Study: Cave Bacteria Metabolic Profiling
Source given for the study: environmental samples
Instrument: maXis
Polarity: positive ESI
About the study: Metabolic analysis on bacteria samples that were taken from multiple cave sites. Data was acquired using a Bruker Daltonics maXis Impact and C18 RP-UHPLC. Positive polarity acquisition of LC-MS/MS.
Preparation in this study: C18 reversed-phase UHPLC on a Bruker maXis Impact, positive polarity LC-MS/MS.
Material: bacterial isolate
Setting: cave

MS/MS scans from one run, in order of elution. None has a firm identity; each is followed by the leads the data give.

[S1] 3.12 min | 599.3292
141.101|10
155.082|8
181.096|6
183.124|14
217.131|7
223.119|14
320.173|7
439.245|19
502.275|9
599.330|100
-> No annotation.

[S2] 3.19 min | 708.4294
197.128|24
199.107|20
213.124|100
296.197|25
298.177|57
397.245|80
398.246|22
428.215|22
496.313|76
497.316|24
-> [M+H]+ of C34H57N7O9; probably CC(C)C(NC(=O)C(NC(=O)C1CCCN1C(=O)C(N)C(C)O)C(C)C)C(=O)NC(C(=O)N1CCCC1C(=O)N1CCCC1C(=O)O)C(C)C or a near isomer.
Possible structures for C34H57N7O9 [M+H]+ (probability): CC(C)C(NC(=O)C(NC(=O)C1CCCN1C(=O)C(N)C(C)O)C(C)C)C(=O)NC(C(=O)N1CCCC1C(=O)N1CCCC1C(=O)O)C(C)C: 0.77; none of these: 0.23
Assigned peaks: 197.128: C10H17N2O2+; 199.107: C9H15N2O3+; 213.124: C10H17N2O3+; 296.197: C15H26N3O3+

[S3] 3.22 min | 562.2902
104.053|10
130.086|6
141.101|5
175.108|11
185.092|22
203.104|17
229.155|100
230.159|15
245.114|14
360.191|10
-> Likely formula C24H43N5O8S ([M+H]+, ion C24H44N5O8S+).
Assigned peaks: 104.053: C4H10NS+; 130.086: C6H12NO2+; 175.108: C7H15N2O3+; 185.092: C8H13N2O3+; 203.104: C8H15N2O4+; 229.155: C11H21N2O3+; 245.114: C10H17N2O5+

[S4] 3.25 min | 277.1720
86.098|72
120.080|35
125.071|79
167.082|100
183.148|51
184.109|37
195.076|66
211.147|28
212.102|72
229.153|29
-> Low-mass fragments fit 86.098 C5H12N+. Possible markers: 86.098 (leucine or isoleucine immonium).

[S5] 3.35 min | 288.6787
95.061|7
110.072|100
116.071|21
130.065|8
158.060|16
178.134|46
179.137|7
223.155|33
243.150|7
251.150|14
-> No confident match or formula.

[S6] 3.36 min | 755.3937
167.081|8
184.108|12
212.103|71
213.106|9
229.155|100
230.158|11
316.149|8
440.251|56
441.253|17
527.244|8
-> Likely formula C33H54N8O12 ([M+H]+, ion C33H55N8O12+).
Assigned peaks: 167.081: C8H11N2O2+; 184.108: C8H14N3O2+; 212.103: C9H14N3O3+; 229.155: C11H21N2O3+

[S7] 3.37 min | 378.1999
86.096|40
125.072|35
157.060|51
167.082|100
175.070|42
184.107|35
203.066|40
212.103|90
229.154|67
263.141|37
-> Reads as magnesium adduct ion (MgC18H30N2O5+).

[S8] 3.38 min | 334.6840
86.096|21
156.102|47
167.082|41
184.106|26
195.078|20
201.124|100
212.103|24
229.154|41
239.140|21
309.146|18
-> Low-mass fragments fit 86.096 C5H12N+. Possible markers: 86.096 (leucine or isoleucine immonium).

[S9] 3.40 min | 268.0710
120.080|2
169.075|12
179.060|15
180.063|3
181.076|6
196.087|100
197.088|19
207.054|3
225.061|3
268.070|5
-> Ion formula probably C14H10N3O3+.
Assigned peaks: 169.075: C11H9N2+; 179.060: C12H7N2+; 181.076: C12H9N2+; 196.087: C12H10N3+; 268.070: C14H10N3O3+ precursor

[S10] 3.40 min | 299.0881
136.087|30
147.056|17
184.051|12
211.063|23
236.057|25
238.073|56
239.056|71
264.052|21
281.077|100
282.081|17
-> Neutral losses: H2O to 281.077, H2O + NH3 to 264.052.

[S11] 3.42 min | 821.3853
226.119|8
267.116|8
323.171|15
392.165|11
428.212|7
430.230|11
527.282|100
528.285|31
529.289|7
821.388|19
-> Likely formula C37H56N8O11S ([M+H]+, ion C37H57N8O11S+).
Possible structures for C37H56N8O11S [M+H]+ (probability): CC(C)C(NC(=O)C(CO)NC(=O)C(CCC(N)=O)NC(=O)C1CCCN1C(=O)C1CCCN1C(=O)C(Cc1ccccc1)NC(=O)C(N)CCS(C)=O)C(=O)O (in silico): 0.14; none of these: 0.86
Assigned peaks: 226.119: C10H16N3O3+; 821.388: C37H57N8O11S+ precursor

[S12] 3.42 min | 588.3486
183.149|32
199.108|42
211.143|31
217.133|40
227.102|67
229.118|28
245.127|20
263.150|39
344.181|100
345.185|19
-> Ion formula probably C29H46N7O6+. A better scan would help confirm this.
Assigned peaks: 183.149: C10H19N2O+; 199.108: C9H15N2O3+; 211.143: C11H19N2O2+; 217.133: C13H17N2O+

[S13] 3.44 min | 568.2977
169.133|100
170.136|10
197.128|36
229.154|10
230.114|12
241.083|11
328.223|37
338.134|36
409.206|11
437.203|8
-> Likely formula C26H41N5O9 ([M+H]+, ion C26H42N5O9+).
Assigned peaks: 169.133: C9H17N2O+; 197.128: C10H17N2O2+; 229.154: C11H21N2O3+; 230.114: C9H16N3O4+; 241.083: C10H13N2O5+

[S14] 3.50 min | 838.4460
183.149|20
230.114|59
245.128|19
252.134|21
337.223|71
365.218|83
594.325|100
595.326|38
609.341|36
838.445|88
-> Tentatively CCC(C)C(NC(=O)C1CCCN1C(=O)CNC(=O)C1CCCN1C(=O)C(Cc1ccccc1)NC(=O)C1CCCN1)C(=O)N1CCCC1C(=O)NC(CC(N)=O)C(=O)O or a related isomer (C41H59N9O10, [M+H]+). Likely class: Peptidomimetics.
Possible structures for C41H59N9O10 [M+H]+ (probability): CCC(C)C(NC(=O)C1CCCN1C(=O)CNC(=O)C1CCCN1C(=O)C(Cc1ccccc1)NC(=O)C1CCCN1)C(=O)N1CCCC1C(=O)NC(CC(N)=O)C(=O)O: 0.52; CC(C)CC(NC(=O)C1CCCN1C(=O)CNC(=O)C1CCCN1C(=O)C(Cc1ccccc1)NC(=O)C1CCCN1)C(=O)N1CCCC1C(=O)NC(CC(N)=O)C(=O)O (in silico): 0.05; none of these: 0.43
Assigned peaks: 183.149: C10H19N2O+; 838.445: C41H60N9O10+ precursor

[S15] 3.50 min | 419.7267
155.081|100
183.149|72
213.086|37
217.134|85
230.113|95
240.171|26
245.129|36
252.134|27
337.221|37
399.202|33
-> No confident match or formula.

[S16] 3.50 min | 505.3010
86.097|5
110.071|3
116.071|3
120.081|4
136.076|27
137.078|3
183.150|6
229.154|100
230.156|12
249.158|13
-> Tentatively CCC(C)C(NC(=O)C1CCCN1C(=O)C(NC(=O)C(N)Cc1ccc(O)cc1)C(C)CC)C(=O)O or a related isomer (C26H40N4O6, [M+H]+).
Possible structures for C26H40N4O6 [M+H]+ (probability): CCC(C)C(NC(=O)C1CCCN1C(=O)C(NC(=O)C(N)Cc1ccc(O)cc1)C(C)CC)C(=O)O: 0.38; CCC(C)C(NC(=O)C1CCCN1C(=O)C(CC(C)C)NC(=O)C(N)Cc1ccc(O)cc1)C(=O)O (in silico): 0.03; CCC(C)C(NC(=O)C(N)Cc1ccc(O)cc1)C(=O)N1CCCC1C(=O)NC(CC(C)C)C(=O)O (in silico): 0.03; none of these: 0.56
Assigned peaks: 86.097: C5H12N+; 136.076: C8H10NO+; 183.150: C10H19N2O+; 229.154: C11H21N2O3+

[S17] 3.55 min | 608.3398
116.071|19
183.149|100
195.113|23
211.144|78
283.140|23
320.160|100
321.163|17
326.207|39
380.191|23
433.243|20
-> Likely formula C28H45N7O8 ([M+H]+, ion C28H46N7O8+).
Assigned peaks: 116.071: C5H10NO2+; 183.149: C10H19N2O+; 195.113: C10H15N2O2+; 211.144: C11H19N2O2+

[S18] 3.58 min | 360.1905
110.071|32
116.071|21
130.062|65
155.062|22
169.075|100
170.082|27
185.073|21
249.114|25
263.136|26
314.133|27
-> Tentative formulas, best first: C19H26N3O4+, score 0.22. Low-mass fragments fit 116.071 C5H10NO2+.

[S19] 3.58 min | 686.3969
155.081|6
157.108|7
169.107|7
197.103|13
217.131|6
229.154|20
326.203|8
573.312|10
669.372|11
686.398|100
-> Tentatively CCC(C)C(NC(=O)C1CCCN1C(=O)C(Cc1ccccc1)NC(=O)C1CCCN1C(=O)CNC(=O)C(N)CCCNC(=N)N)C(=O)O or a related isomer (C33H51N9O7, [M+H]+). Likely class: Polypeptides.
Possible structures for C33H51N9O7 [M+H]+ (probability): CCC(C)C(NC(=O)C1CCCN1C(=O)C(Cc1ccccc1)NC(=O)C1CCCN1C(=O)CNC(=O)C(N)CCCNC(=N)N)C(=O)O: 0.26; none of these: 0.74
Assigned peaks: 157.108: C6H13N4O+; 573.312: C27H41N8O6+; 669.372: C33H49N8O7+; 686.398: C33H52N9O7+ precursor

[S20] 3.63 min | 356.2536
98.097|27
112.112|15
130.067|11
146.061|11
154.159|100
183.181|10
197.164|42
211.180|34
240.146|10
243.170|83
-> Ion formula probably C18H34N3O4+. A better scan would help confirm this.
Assigned peaks: 98.097: C6H12N+; 112.112: C7H14N+; 130.067: C9H8N+; 146.061: C9H8NO+; 154.159: C10H20N+; 197.164: C11H21N2O+; 211.180: C12H23N2O+; 243.170: C12H23N2O3+

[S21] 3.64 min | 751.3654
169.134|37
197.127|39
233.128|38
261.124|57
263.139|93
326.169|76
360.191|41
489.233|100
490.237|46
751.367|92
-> [M+H]+ of C38H50N6O10; probably CC(C)C(NC(=O)C1CCCN1C(=O)C(N)Cc1ccc(O)cc1)C(=O)NC(CCC(=O)O)C(=O)N1CCCC1C(=O)NC(Cc1ccccc1)C(=O)O or a near isomer.
Possible structures for C38H50N6O10 [M+H]+ (probability): CC(C)C(NC(=O)C1CCCN1C(=O)C(N)Cc1ccc(O)cc1)C(=O)NC(CCC(=O)O)C(=O)N1CCCC1C(=O)NC(Cc1ccccc1)C(=O)O: 0.76; none of these: 0.24
Assigned peaks: 169.134: C9H17N2O+; 233.128: C13H17N2O2+; 261.124: C14H17N2O3+; 263.139: C14H19N2O3+; 751.367: C38H51N6O10+ precursor

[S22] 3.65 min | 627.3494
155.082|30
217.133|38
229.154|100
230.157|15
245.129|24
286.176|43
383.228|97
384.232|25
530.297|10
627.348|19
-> [M+H]+ of C32H46N6O7; probably Isoleucine, L-prolyl-phenylalanyl-prolylglycyl-prolyl-, CCC(C)C(NC(=O)C1CCCN1C(=O)CNC(=O)C1CCCN1C(=O)C(Cc1ccccc1)NC(=O)C1CCCN1)C(=O)O or a near isomer.
Possible structures for C32H46N6O7 [M+H]+ (probability): Isoleucine, L-prolyl-phenylalanyl-prolylglycyl-prolyl-, CCC(C)C(NC(=O)C1CCCN1C(=O)CNC(=O)C1CCCN1C(=O)C(Cc1ccccc1)NC(=O)C1CCCN1)C(=O)O: 0.70; CC(C)CC(NC(=O)C1CCCN1C(=O)CNC(=O)C1CCCN1C(=O)C(Cc1ccccc1)NC(=O)C1CCCN1)C(=O)O (in silico): 0.03; none of these: 0.27
Assigned peaks: 155.082: C7H11N2O2+; 217.133: C13H17N2O+; 229.154: C11H21N2O3+; 245.129: C14H17N2O2+; 530.297: C27H40N5O6+; 627.348: C32H47N6O7+ precursor

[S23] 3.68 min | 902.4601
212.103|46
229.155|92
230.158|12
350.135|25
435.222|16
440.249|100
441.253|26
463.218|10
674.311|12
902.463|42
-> Tentatively CCC(C)C(NC(=O)C1CCCN1C(=O)C(CC(N)=O)NC(=O)C1CCCN1C(=O)C(NC(=O)C(CC(=O)O)NC(=O)C(CO)NC(=O)C(N)Cc1ccccc1)C(C)CC)C(=O)O or a related isomer (C42H63N9O13, [M+H]+).
Possible structures for C42H63N9O13 [M+H]+ (probability): CCC(C)C(NC(=O)C1CCCN1C(=O)C(CC(N)=O)NC(=O)C1CCCN1C(=O)C(NC(=O)C(CC(=O)O)NC(=O)C(CO)NC(=O)C(N)Cc1ccccc1)C(C)CC)C(=O)O: 0.28; none of these: 0.72

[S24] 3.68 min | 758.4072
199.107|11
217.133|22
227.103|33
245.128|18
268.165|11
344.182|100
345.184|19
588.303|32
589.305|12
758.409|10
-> Likely formula C37H55N7O10 ([M+H]+, ion C37H56N7O10+). Likely class: Carboxylic acids and derivatives.
Possible structures for C37H55N7O10 [M+H]+ (probability): CC(NC(=O)C(N)C(C)C)C(=O)N1CCCC1C(=O)NC(Cc1ccccc1)C(=O)N1CCCC1C(=O)NC(CCC(=O)O)C(=O)NC(C(=O)O)C(C)C (in silico): 0.22; none of these: 0.78
Assigned peaks: 199.107: C9H15N2O3+; 217.133: C13H17N2O+; 245.128: C14H17N2O2+; 268.165: C13H22N3O3+; 758.409: C37H56N7O10+ precursor

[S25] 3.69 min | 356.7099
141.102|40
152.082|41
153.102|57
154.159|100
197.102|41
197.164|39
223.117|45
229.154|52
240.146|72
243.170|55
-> Low-mass fragments fit 154.159 C10H20N+.

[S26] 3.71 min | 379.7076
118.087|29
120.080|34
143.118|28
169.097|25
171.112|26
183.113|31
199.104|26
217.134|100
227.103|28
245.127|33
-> Low-mass fragments fit 118.087 C5H12NO2+.

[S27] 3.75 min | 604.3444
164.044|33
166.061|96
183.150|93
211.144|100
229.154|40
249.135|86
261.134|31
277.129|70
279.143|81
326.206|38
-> Likely formula C29H45N7O7 ([M+H]+, ion C29H46N7O7+).
Assigned peaks: 166.061: C7H8N3O2+; 183.150: C10H19N2O+; 211.144: C11H19N2O2+; 229.154: C11H21N2O3+

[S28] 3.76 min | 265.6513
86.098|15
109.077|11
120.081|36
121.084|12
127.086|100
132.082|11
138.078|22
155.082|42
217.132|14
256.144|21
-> No annotation.

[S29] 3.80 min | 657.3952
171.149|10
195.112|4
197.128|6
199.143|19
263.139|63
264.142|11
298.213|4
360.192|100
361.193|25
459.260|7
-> [M+H]+ of C34H52N6O7; probably CC(C)C(N)C(=O)NC(C(=O)NC(C(=O)N1CCCC1C(=O)N1CCCC1C(=O)NC(Cc1ccccc1)C(=O)O)C(C)C)C(C)C or a near isomer.
Possible structures for C34H52N6O7 [M+H]+ (probability): CC(C)C(N)C(=O)NC(C(=O)NC(C(=O)N1CCCC1C(=O)N1CCCC1C(=O)NC(Cc1ccccc1)C(=O)O)C(C)C)C(C)C: 0.72; none of these: 0.28
Assigned peaks: 171.149: C9H19N2O+; 195.112: C10H15N2O2+; 197.128: C10H17N2O2+; 199.143: C10H19N2O2+; 263.139: C14H19N2O3+; 298.213: C15H28N3O3+

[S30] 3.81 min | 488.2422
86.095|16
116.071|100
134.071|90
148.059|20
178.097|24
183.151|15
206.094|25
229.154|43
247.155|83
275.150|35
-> Low-mass fragments fit 116.071 C5H10NO2+, 86.095 C5H12N+.

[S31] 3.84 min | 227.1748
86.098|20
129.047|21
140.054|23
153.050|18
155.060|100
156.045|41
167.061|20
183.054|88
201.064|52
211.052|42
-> Ion formula probably C12H23N2O2+. A better scan would help confirm this. Some main peaks are unassigned, so the spectrum may be mixed.

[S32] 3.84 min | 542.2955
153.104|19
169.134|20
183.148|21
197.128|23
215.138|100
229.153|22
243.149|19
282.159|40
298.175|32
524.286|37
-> Neutral losses: H2O to 524.286.

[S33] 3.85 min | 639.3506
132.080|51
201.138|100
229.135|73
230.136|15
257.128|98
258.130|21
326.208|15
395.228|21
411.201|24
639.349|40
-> Likely formula C33H46N6O7 ([M+H]+, ion C33H47N6O7+).
Assigned peaks: 132.080: C9H10N+; 201.138: C13H17N2+; 229.135: C14H17N2O+; 257.128: C15H17N2O2+; 326.208: C16H28N3O4+; 639.349: C33H47N6O7+ precursor

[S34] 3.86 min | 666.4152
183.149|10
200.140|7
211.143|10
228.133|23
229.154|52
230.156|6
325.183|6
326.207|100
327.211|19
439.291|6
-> Ion formula probably C32H56N7O8+. Likely class: Polypeptides.
Assigned peaks: 183.149: C10H19N2O+; 200.140: C9H18N3O2+; 211.143: C11H19N2O2+; 228.133: C10H18N3O3+; 229.154: C11H21N2O3+
